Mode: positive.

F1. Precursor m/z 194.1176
58.066:208[C3H8N+] 71.952:270 111.968:82 112.979:108 130.989:112 135.044:680[C8H7O2+] 194.117:999[C11H16NO2+ precursor]
Assignment: Ion C11H16NO2+, likely [M]+ of C11H16NO2; structure open. Eluted at 192 s.
Ranked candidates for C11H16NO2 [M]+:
  (4-carboxyphenyl)methyl-trimethylazanium, C[N+](C)(C)Cc1ccc(C(=O)O)cc1 0.48
  (3-carboxyphenyl)methyl-trimethylazanium, C[N+](C)(C)Cc1cccc(C(=O)O)c1 0.03
  not listed 0.49

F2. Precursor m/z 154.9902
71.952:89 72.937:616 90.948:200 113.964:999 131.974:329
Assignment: Reads as inorganic or metal-containing ion. Eluted at 197 s.

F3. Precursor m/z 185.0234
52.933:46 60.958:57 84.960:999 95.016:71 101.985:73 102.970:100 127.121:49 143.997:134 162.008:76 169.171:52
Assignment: Reads as inorganic or metal-containing ion. Eluted at 204 s.

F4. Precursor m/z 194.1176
58.066:225[C3H8N+] 71.952:349 111.968:74 112.978:121 130.989:124 135.044:650[C8H7O2+] 194.117:999[C11H16NO2+ precursor]
Assignment: Ion C11H16NO2+, likely [M]+ of C11H16NO2; structure open. Eluted at 212 s.
Ranked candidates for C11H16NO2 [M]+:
  (4-carboxyphenyl)methyl-trimethylazanium, C[N+](C)(C)Cc1ccc(C(=O)O)cc1 0.48
  (3-carboxyphenyl)methyl-trimethylazanium, C[N+](C)(C)Cc1cccc(C(=O)O)c1 0.03
  not listed 0.49

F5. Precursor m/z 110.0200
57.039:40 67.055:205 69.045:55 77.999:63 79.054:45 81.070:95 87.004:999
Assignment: Reads as magnesium adduct ion (MgC2H4N3O+). This scan alone may not settle the call. Eluted at 215 s.

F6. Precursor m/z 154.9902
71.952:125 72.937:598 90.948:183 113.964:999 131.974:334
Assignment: Reads as inorganic or metal-containing ion. Eluted at 218 s.

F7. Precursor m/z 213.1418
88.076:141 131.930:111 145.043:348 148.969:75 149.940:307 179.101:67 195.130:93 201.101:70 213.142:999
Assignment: Reads as inorganic or metal-containing ion. This scan alone may not settle the call. Eluted at 218 s.

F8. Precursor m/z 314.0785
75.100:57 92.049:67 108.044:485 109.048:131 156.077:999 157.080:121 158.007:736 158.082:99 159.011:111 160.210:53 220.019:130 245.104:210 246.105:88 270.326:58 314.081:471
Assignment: Formula: undetermined. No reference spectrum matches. Eluted at 219 s.

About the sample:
Organism or sample type: Rattus
Instrument: Q Exactive
Preparation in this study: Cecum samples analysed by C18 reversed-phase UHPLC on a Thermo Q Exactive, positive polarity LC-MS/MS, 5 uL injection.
Run type: standard
Material: standard mix
Method: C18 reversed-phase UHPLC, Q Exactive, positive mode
Data set: SEED - Rat Cecum
MassIVE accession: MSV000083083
